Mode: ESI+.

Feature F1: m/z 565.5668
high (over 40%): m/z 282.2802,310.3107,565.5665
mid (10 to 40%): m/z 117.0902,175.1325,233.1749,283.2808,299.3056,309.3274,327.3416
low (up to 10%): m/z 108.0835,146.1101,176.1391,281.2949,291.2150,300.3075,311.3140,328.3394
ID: [M+H]+ of C36H72N2O2; probably N-[2-(hexadecanoylamino)ethyl]octadecanamide, CCCCCCCCCCCCCCCCCC(=O)NCCNC(=O)CCCCCCCCCCCCCCC or a near isomer. Eluted at 8.9 min.
Fragment ions: 565.5665 = C36H73N2O2+ precursor | 310.3107 = C20H40NO+ | 309.3274 = C20H41N2+ | 299.3056 = C18H39N2O+ | 282.2802 = C18H36NO+ | 281.2949 = C18H37N2+ | 117.0902 = C6H13O2+
Chance of each structure for C36H72N2O2 [M+H]+: N-[2-(hexadecanoylamino)ethyl]octadecanamide, CCCCCCCCCCCCCCCCCC(=O)NCCNC(=O)CCCCCCCCCCCCCCC (78%) | something else (22%)

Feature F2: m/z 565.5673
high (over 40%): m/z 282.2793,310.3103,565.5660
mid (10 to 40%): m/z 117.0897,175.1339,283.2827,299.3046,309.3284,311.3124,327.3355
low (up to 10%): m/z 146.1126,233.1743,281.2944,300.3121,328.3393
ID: [M+H]+ of C36H72N2O2; probably N-[2-(hexadecanoylamino)ethyl]octadecanamide, CCCCCCCCCCCCCCCCCC(=O)NCCNC(=O)CCCCCCCCCCCCCCC or a near isomer. Eluted at 9.0 min.
Fragment ions: 565.5660 = C36H73N2O2+ precursor | 327.3355 = C20H43N2O+ | 310.3103 = C20H40NO+ | 299.3046 = C18H39N2O+ | 282.2793 = C18H36NO+ | 281.2944 = C18H37N2+ | 117.0897 = C6H13O2+
Chance of each structure for C36H72N2O2 [M+H]+: N-[2-(hexadecanoylamino)ethyl]octadecanamide, CCCCCCCCCCCCCCCCCC(=O)NCCNC(=O)CCCCCCCCCCCCCCC (71%) | something else (29%)

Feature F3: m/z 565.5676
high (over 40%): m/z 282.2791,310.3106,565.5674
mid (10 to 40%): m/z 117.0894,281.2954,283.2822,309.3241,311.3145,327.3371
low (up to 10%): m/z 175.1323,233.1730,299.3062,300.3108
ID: [M+H]+ of C36H72N2O2; probably N-[2-(hexadecanoylamino)ethyl]octadecanamide, CCCCCCCCCCCCCCCCCC(=O)NCCNC(=O)CCCCCCCCCCCCCCC or a near isomer. Eluted at 9.0 min.
Fragment ions: 565.5674 = C36H73N2O2+ precursor | 327.3371 = C20H43N2O+ | 310.3106 = C20H40NO+ | 309.3241 = C20H41N2+ | 299.3062 = C18H39N2O+ | 282.2791 = C18H36NO+ | 281.2954 = C18H37N2+
Chance of each structure for C36H72N2O2 [M+H]+: N-[2-(hexadecanoylamino)ethyl]octadecanamide, CCCCCCCCCCCCCCCCCC(=O)NCCNC(=O)CCCCCCCCCCCCCCC (72%) | something else (28%)

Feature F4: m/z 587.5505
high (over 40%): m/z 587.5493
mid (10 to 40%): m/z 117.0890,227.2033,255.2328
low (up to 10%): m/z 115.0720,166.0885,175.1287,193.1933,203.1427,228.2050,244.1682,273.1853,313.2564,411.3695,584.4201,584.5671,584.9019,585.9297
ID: Ion formula probably C36H72N2NaO2+. This ion alone may not settle the call. Eluted at 9.0 min.

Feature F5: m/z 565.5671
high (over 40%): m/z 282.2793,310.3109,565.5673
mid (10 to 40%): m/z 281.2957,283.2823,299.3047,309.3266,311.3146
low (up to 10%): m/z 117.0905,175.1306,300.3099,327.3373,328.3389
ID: [M+H]+ of C36H72N2O2; probably N-[2-(hexadecanoylamino)ethyl]octadecanamide, CCCCCCCCCCCCCCCCCC(=O)NCCNC(=O)CCCCCCCCCCCCCCC or a near isomer. Eluted at 9.0 min.
Fragment ions: 565.5673 = C36H73N2O2+ precursor | 327.3373 = C20H43N2O+ | 310.3109 = C20H40NO+ | 309.3266 = C20H41N2+ | 299.3047 = C18H39N2O+ | 282.2793 = C18H36NO+ | 281.2957 = C18H37N2+ | 117.0905 = C6H13O2+
Chance of each structure for C36H72N2O2 [M+H]+: N-[2-(hexadecanoylamino)ethyl]octadecanamide, CCCCCCCCCCCCCCCCCC(=O)NCCNC(=O)CCCCCCCCCCCCCCC (73%) | something else (27%)

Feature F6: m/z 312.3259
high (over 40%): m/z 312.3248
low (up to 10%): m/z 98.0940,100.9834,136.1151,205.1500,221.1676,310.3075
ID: Ion formula probably C20H42NO+. Eluted at 9.0 min.

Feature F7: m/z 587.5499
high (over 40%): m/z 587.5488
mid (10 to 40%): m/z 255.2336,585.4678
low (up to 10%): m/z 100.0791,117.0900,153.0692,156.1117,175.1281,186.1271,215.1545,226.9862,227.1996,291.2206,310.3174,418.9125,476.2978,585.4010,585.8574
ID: Ion formula probably C36H72N2NaO2+. This ion alone may not settle the call. Eluted at 9.0 min.

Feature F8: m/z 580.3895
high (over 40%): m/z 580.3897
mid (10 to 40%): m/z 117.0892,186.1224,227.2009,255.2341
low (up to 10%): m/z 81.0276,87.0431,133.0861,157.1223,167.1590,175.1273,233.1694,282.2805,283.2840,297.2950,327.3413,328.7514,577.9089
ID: By mass alone: 157.1223 C9H17O2+, 133.0861 C6H13O3+, 87.0431 C4H7O2+. Possible markers: 133.0861 (polyethylene glycol unit). No formula scored well. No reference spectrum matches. Eluted at 9.0 min.

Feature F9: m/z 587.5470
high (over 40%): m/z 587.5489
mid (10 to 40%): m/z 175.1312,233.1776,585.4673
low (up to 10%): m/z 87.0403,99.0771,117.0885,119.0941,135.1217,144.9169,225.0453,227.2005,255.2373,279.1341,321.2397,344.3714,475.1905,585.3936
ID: Ion formula probably C36H72N2NaO2+. This ion alone may not settle the call. Eluted at 9.0 min.

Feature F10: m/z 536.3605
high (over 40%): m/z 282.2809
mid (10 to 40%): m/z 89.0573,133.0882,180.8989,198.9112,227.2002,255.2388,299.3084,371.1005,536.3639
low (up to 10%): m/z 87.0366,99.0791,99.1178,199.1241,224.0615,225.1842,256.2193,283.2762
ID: Ion formula probably C30H50NO7+. This spectrum alone may not be enough to confirm it. Eluted at 9.1 min.

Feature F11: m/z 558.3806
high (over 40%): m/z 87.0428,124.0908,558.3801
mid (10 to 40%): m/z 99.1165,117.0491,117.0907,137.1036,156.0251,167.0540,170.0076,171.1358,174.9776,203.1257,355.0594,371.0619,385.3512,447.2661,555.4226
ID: By mass alone: 170.0076 C6H4NO5+, 99.1165 C7H15+. No formula scored well. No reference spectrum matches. Eluted at 9.1 min.

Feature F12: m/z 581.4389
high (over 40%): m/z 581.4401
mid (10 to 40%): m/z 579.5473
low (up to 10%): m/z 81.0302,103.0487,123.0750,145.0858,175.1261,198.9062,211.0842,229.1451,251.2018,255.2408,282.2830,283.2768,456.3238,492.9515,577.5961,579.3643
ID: Ion formula probably C32H62NaO7+. A better scan would help confirm this. Eluted at 9.1 min.

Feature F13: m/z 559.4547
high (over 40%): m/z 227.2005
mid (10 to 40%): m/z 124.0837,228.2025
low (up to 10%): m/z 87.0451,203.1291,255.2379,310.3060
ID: Likely formula C32H62O7 ([M+H]+, ion C32H63O7+). A better scan would help confirm this. Eluted at 9.2 min.
Fragment ions: 227.2005 = C14H27O2+
Chance of each structure: CCCCCCCCCCCC(=O)OCCOCCOCCOCCOC(=O)CCCCCCCCCCC as [M+H]+ (38%) | CCCCCCCCCCCC(=O)OCCOCCOCCOCCOCCOCCOCCCCCCCC as [M+H-H2O]+ (10%) | something else (52%)

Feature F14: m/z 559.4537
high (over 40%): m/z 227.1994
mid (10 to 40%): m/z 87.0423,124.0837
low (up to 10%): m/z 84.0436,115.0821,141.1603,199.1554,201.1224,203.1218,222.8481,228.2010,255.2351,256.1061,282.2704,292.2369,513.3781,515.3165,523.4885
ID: The ion is C32H63O7+. A better scan would help confirm this. Eluted at 9.2 min.
Fragment ions: 227.1994 = C14H27O2+
Chance of each structure for C32H62O7 [M+H]+: CCCCCCCCCCCC(=O)OCCOCCOCCOCCOC(=O)CCCCCCCCCCC (16%) | something else (84%)

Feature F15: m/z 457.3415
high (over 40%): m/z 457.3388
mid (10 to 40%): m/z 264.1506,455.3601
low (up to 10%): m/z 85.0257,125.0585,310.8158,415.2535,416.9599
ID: Ion formula probably C28H45N2O3+. A better scan would help confirm this. Eluted at 9.4 min.

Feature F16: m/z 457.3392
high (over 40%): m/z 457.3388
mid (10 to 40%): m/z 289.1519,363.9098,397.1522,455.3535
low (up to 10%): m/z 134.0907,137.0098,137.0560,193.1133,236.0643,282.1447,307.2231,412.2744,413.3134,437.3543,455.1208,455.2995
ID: Ion formula probably C28H45N2O3+. A better scan would help confirm this. Eluted at 9.5 min.

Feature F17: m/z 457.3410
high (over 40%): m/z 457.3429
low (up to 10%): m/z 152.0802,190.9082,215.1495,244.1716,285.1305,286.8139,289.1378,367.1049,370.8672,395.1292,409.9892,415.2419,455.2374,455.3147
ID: Ion formula probably C28H45N2O3+. A better scan would help confirm this. Eluted at 9.6 min.

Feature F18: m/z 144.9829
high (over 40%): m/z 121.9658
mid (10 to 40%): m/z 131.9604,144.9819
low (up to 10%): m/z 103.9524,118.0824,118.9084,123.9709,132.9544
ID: Likely inorganic or metal-containing ion. Eluted at 9.6 min.

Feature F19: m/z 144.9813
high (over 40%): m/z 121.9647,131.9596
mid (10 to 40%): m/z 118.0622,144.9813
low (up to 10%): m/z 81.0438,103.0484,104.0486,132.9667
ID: Likely inorganic or metal-containing ion. Eluted at 9.6 min.

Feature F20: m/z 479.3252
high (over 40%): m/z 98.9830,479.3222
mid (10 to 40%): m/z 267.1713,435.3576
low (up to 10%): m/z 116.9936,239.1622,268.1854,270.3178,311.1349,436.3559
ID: Ion formula probably C28H44N2NaO3+. This ion alone may not settle the call. Eluted at 9.6 min.
Fragment ions: 479.3222 = C28H44N2NaO3+ precursor | 311.1349 = C16H20N2NaO3+ (C12H24 lost)

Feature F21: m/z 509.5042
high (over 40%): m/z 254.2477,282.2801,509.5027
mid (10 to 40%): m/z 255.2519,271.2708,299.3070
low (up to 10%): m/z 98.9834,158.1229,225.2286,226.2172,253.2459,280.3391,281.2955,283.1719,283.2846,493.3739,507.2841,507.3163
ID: Ion formula probably C32H65N2O2+. A better scan would help confirm this. Eluted at 9.6 min.
Fragment ions: 509.5027 = C32H65N2O2+ precursor | 299.3070 = C18H39N2O+ | 282.2801 = C18H36NO+ | 281.2955 = C18H37N2+ | 254.2477 = C16H32NO+ | 226.2172 = C14H28NO+
Chance of each structure for C32H64N2O2 [M+H]+: N-[2-(tetradecanoylamino)ethyl]hexadecanamide, CCCCCCCCCCCCCCCC(=O)NCCNC(=O)CCCCCCCCCCCCC (9%) | N-[4-(tetradecanoylamino)butyl]tetradecanamide, CCCCCCCCCCCCCC(=O)NCCCCNC(=O)CCCCCCCCCCCCC (3%) | something else (88%)

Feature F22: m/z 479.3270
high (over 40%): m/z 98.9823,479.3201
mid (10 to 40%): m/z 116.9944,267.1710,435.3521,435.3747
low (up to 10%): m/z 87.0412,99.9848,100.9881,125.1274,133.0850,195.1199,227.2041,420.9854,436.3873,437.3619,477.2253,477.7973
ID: Ion formula probably C28H44N2NaO3+. This ion alone may not settle the call. Some main peaks are unassigned, so the spectrum may be mixed. Eluted at 9.6 min.

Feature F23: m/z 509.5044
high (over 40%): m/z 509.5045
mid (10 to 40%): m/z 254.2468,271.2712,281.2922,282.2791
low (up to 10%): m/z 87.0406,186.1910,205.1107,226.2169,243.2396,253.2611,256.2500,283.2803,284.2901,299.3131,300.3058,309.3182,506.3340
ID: Ion formula probably C32H65N2O2+. Eluted at 9.7 min.
Fragment ions: 509.5045 = C32H65N2O2+ precursor | 282.2791 = C18H36NO+ | 254.2468 = C16H32NO+ | 226.2169 = C14H28NO+
Chance of each structure for C32H64N2O2 [M+H]+: 2-(hexadecanoylamino)hexadecanamide, CCCCCCCCCCCCCCCC(=O)NC(CCCCCCCCCCCCCC)C(N)=O (13%) | N-[2-(tetradecanoylamino)ethyl]hexadecanamide, CCCCCCCCCCCCCCCC(=O)NCCNC(=O)CCCCCCCCCCCCC (6%) | something else (81%)

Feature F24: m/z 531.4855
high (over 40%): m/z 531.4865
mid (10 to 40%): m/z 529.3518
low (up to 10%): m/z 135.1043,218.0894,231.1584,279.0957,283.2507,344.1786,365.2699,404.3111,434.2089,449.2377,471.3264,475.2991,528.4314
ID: Ion formula probably C32H64N2NaO2+. This ion alone may not settle the call. Eluted at 9.7 min.

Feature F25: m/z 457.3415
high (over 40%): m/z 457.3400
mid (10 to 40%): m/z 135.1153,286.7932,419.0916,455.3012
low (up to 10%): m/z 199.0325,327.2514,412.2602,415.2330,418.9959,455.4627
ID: Ion formula probably C28H45N2O3+. A better scan would help confirm this. Eluted at 9.7 min.

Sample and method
Species: Homo sapiens
MS platform: maXis
Study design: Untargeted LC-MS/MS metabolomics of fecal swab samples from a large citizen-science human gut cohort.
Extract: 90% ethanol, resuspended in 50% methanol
Material: feces
Study: AmericanGut3K dataset
